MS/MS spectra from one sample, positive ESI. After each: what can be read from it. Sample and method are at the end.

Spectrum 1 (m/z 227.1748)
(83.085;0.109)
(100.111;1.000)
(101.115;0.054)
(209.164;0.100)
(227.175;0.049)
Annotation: Tentatively 1,8-diazacyclotetradecane-2,7-dione, O=C1CCCCC(=O)NCCCCCCN1 (C12H22N2O2, [M+H]+). (p = 0.63). Retention 110 s.
Assigned peaks: m/z 227.175 C12H23N2O2+ precursor | m/z 209.164 C12H21N2O+ (H2O lost) | m/z 100.111 C6H14N+ | m/z 83.085 C6H11+
Chance of each structure for C12H22N2O2 [M+H]+: 1,8-diazacyclotetradecane-2,7-dione, O=C1CCCCC(=O)NCCCCCCN1 0.63 | something else 0.37

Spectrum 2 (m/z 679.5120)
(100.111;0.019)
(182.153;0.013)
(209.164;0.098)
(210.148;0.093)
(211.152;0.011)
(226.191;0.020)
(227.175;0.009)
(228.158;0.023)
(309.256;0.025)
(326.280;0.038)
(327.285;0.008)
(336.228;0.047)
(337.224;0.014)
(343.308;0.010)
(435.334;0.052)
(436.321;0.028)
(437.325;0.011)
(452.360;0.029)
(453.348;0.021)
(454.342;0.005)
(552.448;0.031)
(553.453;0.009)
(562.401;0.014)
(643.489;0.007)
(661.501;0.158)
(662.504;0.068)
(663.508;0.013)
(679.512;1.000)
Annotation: Tentatively O=C1CCCCC(=O)NCCCCCCNC(=O)CCCCC(=O)NCCCCCCNC(=O)CCCCC(=O)NCCCCCCN1 or a related isomer (C36H66N6O6, [M+H]+). (p = 0.51). Retention 238 s.
Assigned peaks: m/z 679.512 C36H67N6O6+ precursor | m/z 661.501 C36H65N6O5+ (H2O lost) | m/z 643.489 C36H63N6O4+ (2 H2O lost) | m/z 552.448 C30H58N5O4+ | m/z 435.334 C26H45NO4+• | m/z 337.224 C17H29N4O3+ | m/z 336.228 C18H30N3O3+ | m/z 326.280 C18H36N3O2+ | m/z 227.175 C12H23N2O2+ | m/z 226.191 C12H24N3O+ | m/z 210.148 C12H20NO2+ | m/z 209.164 C12H21N2O+ | m/z 182.153 C11H20NO+ | m/z 100.111 C6H14N+
Chance of each structure for C36H66N6O6 [M+H]+: O=C1CCCCC(=O)NCCCCCCNC(=O)CCCCC(=O)NCCCCCCNC(=O)CCCCC(=O)NCCCCCCN1 0.35 | something else 0.65

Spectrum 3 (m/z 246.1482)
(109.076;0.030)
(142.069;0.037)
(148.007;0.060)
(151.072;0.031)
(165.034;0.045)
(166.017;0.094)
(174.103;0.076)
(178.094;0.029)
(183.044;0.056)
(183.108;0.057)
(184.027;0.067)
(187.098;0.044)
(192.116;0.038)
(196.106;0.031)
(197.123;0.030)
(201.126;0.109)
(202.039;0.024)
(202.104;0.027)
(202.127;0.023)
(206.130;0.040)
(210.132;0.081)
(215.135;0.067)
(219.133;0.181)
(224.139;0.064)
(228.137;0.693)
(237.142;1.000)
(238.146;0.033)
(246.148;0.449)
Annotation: Losses from the precursor: H2O to 228.137, CH3NO to 201.126. No formula scored well. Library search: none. Retention 213 s.

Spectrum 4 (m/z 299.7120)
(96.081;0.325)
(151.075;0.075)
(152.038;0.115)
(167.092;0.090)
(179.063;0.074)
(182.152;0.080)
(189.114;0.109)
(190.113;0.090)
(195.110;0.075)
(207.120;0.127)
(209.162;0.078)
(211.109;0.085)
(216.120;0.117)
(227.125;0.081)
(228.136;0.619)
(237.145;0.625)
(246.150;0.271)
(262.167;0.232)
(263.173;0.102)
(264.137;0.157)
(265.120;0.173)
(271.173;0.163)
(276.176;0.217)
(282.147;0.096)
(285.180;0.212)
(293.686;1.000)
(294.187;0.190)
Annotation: No formula scored well. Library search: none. Retention 219 s.

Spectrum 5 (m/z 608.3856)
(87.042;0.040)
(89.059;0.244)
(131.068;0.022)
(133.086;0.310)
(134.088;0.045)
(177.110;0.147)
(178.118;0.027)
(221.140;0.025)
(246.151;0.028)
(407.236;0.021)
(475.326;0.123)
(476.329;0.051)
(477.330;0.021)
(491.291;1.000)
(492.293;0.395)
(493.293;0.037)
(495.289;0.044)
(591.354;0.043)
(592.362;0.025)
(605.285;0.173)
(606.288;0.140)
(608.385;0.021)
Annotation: The ion is C26H58NO14+. Retention 212 s.

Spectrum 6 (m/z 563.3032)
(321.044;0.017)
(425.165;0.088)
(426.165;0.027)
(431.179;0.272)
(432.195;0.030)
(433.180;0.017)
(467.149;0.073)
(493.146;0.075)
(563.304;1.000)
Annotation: Best ion formula, uncertain: C25H48NaO12+. Another ion of the same compound would help confirm this. Retention 266 s.

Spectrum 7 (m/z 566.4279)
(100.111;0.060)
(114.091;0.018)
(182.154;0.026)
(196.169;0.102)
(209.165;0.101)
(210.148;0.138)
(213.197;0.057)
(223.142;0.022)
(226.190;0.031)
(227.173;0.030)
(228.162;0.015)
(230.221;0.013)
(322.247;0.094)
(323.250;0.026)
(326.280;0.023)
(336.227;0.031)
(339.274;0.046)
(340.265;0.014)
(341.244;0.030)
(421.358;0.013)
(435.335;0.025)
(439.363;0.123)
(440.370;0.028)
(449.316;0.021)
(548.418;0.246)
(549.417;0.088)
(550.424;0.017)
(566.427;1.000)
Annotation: C30H56N5O5+; most likely C30H55N5O5 as [M+H]+. No structure assigned. (p = 0.80). Retention 227 s.
Assigned peaks: m/z 566.427 C30H56N5O5+ precursor | m/z 548.418 C30H54N5O4+ (H2O lost) | m/z 439.363 C24H47N4O3+ | m/z 421.358 C29H45N2+ | m/z 339.274 C18H35N4O2+ | m/z 336.227 C18H30N3O3+ | m/z 326.280 C18H36N3O2+ | m/z 213.197 C12H25N2O+ | m/z 210.148 C12H20NO2+ | m/z 209.165 C12H21N2O+ | m/z 196.169 C12H22NO+ | m/z 182.154 C11H20NO+ | m/z 114.091 C6H12NO+ | m/z 100.111 C6H14N+

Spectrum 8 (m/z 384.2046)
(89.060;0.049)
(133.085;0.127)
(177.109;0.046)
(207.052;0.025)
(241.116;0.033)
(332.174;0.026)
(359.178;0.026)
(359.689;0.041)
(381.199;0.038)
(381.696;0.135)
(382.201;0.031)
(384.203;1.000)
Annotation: No formula scored well. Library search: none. Retention 223 s.

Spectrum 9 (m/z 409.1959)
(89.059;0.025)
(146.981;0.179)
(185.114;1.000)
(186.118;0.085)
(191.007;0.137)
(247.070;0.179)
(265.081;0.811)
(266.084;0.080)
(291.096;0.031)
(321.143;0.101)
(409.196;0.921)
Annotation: Tentatively bis[2-(2-butoxyethoxy)ethyl] hydrogen phosphate, CCCCOCCOCCOP(=O)(O)OCCOCCOCCCC (C16H35O8P, [M+Na]+). Likely class: Organic phosphoric acids and derivatives. (p = 0.69). Retention 266 s.
Assigned peaks: m/z 409.196 C16H35NaO8P+ precursor | m/z 321.143 C12H27NaO6P+ (C4H8O2 lost) | m/z 265.081 C8H19NaO6P+ | m/z 247.070 C8H17NaO5P+ | m/z 191.007 C4H9NaO5P+ | m/z 185.114 C8H18NaO3+ | m/z 146.981 C2H5NaO4P+
Chance of each structure for C16H35O8P [M+Na]+: bis[2-(2-butoxyethoxy)ethyl] hydrogen phosphate, CCCCOCCOCCOP(=O)(O)OCCOCCOCCCC 0.69 | something else 0.31

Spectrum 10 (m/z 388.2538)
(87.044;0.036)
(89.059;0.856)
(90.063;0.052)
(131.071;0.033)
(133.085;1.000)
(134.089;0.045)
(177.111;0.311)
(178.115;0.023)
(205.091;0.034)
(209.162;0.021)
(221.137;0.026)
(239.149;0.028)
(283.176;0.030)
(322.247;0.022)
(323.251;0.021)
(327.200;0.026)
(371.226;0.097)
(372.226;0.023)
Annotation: Likely Octaethylene glycol, OCCOCCOCCOCCOCCOCCOCCOCCO (C16H34O9, [M+NH4]+). (p = 0.89). Retention 178 s.
Assigned peaks: m/z 371.226 C16H35O9+ (NH3 lost) | m/z 177.111 C8H17O4+ (*CCOCCOCCOCCO) | m/z 133.085 C6H13O3+ (*CCOCCOCCO) | m/z 89.059 C4H9O2+ (*CCOCCO)
Chance of each structure for C16H34O9 [M+NH4]+: Octaethylene glycol, OCCOCCOCCOCCOCCOCCOCCOCCO 0.89 | something else 0.11

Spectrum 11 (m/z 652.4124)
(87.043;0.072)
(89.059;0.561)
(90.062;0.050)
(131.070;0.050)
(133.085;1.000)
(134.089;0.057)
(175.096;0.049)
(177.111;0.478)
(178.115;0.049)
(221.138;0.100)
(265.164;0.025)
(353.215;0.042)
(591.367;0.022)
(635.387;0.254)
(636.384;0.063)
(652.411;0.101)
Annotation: Likely HO-PEG14-OH, OCCOCCOCCOCCOCCOCCOCCOCCOCCOCCOCCOCCOCCOCCO (C28H58O15, [M+NH4]+). Likely class: Organooxygen compounds. (p = 0.86). Retention 215 s.
Assigned peaks: m/z 652.411 C28H62NO15+ precursor | m/z 221.138 C10H21O5+ (*CCOCCOCCOCCOCCO) | m/z 177.111 C8H17O4+ (*CCOCCOCCOCCO) | m/z 175.096 C8H15O4+ | m/z 133.085 C6H13O3+ (*CCOCCOCCO) | m/z 131.070 C6H11O3+ | m/z 89.059 C4H9O2+ (*CCOCCO) | m/z 87.043 C4H7O2+
Chance of each structure for C28H58O15 [M+NH4]+: HO-PEG14-OH, OCCOCCOCCOCCOCCOCCOCCOCCOCCOCCOCCOCCOCCOCCO 0.86 | something else 0.14

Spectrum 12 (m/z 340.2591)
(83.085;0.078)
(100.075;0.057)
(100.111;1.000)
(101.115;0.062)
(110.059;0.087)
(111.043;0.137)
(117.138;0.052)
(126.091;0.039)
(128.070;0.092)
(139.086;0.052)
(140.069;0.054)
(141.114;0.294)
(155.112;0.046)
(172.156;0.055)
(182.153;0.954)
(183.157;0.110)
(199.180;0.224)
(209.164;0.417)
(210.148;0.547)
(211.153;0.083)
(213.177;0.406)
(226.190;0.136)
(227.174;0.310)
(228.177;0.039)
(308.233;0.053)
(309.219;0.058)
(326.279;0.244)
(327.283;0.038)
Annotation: Best ion formula, uncertain: C18H34N3O3+. (p = 0.61). Retention 238 s.
Assigned peaks: m/z 308.233 C17H30N3O2+ (CH4O lost) | m/z 227.174 C12H23N2O2+ | m/z 226.190 C12H24N3O+ | m/z 210.148 C12H20NO2+ | m/z 209.164 C12H21N2O+ | m/z 199.180 C11H23N2O+ | m/z 182.153 C11H20NO+ | m/z 139.086 C7H11N2O+ | m/z 128.070 C6H10NO2+ | m/z 117.138 C6H17N2+ | m/z 111.043 C4H5N3O+• | m/z 110.059 C6H8NO+ | m/z 100.111 C6H14N+ | m/z 100.075 C5H10NO+ | m/z 83.085 C6H11+
Chance of each structure for C18H33N3O3 [M+H]+: O=C1CCCCCNC(=O)CCCCC(=O)NCCCCCCN1 (in silico) 0.23 | something else 0.77

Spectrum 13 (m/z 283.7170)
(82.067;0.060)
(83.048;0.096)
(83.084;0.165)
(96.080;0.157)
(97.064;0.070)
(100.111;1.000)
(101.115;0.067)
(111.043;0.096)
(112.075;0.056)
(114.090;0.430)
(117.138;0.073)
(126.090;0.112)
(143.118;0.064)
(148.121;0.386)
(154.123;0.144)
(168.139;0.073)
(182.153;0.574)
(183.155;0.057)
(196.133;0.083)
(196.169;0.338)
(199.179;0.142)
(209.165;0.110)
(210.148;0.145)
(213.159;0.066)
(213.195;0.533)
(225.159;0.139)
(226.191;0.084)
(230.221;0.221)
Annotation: No formula scored well. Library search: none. Retention 226 s.

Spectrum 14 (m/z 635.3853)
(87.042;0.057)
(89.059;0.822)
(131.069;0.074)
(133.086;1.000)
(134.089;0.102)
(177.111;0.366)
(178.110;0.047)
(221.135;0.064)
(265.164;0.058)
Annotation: Likely HO-PEG14-OH, OCCOCCOCCOCCOCCOCCOCCOCCOCCOCCOCCOCCOCCOCCO (C28H58O15, [M+H]+). Likely class: Organooxygen compounds. (p = 0.81). Retention 216 s.
Assigned peaks: m/z 265.164 C12H25O6+ (*CCOCCOCCOCCOCCOCCO) | m/z 177.111 C8H17O4+ (*CCOCCOCCOCCO) | m/z 133.086 C6H13O3+ (*CCOCCOCCO) | m/z 89.059 C4H9O2+ (*CCOCCO)
Chance of each structure for C28H58O15 [M+H]+: HO-PEG14-OH, OCCOCCOCCOCCOCCOCCOCCOCCOCCOCCOCCOCCOCCOCCO 0.81 | something else 0.19

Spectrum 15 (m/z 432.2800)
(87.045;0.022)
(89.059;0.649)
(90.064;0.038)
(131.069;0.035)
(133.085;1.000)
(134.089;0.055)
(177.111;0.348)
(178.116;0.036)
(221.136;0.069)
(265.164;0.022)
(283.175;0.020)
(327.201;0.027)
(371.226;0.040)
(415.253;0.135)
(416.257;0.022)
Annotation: Likely Nonaethylene glycol, OCCOCCOCCOCCOCCOCCOCCOCCOCCO (C18H38O10, [M+NH4]+). (p = 0.87). Retention 186 s.
Assigned peaks: m/z 415.253 C18H39O10+ (NH3 lost) | m/z 177.111 C8H17O4+ (*CCOCCOCCOCCO) | m/z 133.085 C6H13O3+ (*CCOCCOCCO) | m/z 89.059 C4H9O2+ (*CCOCCO)
Chance of each structure for C18H38O10 [M+NH4]+: Nonaethylene glycol, OCCOCCOCCOCCOCCOCCOCCOCCOCCO 0.87 | something else 0.13

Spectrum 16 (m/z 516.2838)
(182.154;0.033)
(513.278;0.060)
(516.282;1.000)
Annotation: Best ion formula, uncertain: C22H46NO10S+. This scan alone may not settle the call. Retention 242 s.

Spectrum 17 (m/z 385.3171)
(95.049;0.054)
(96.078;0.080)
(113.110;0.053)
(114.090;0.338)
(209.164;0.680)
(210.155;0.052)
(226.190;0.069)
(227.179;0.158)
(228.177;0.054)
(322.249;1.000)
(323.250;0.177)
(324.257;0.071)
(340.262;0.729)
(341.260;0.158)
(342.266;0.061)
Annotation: The ion is C20H41N4O3+. This scan alone may not settle the call. Retention 182 s.

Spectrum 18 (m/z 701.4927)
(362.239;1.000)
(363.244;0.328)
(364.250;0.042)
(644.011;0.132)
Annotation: Best ion formula, uncertain: C36H66N6NaO6+. (p = 0.56). Retention 182 s.
Assigned peaks: m/z 362.239 C15H32N5O5+

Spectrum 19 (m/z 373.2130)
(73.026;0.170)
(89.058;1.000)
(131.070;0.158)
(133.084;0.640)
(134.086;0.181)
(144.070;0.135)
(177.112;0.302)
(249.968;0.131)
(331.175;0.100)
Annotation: Likely magnesium adduct ion: MgC17H35NO4S+. (p = 0.54). Retention 223 s.

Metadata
Source given for the study: Marine Sediment
Acquired on: impact
Run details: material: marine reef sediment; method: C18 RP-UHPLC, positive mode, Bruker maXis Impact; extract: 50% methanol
Title: SEED Sediment Samples Dec 2018
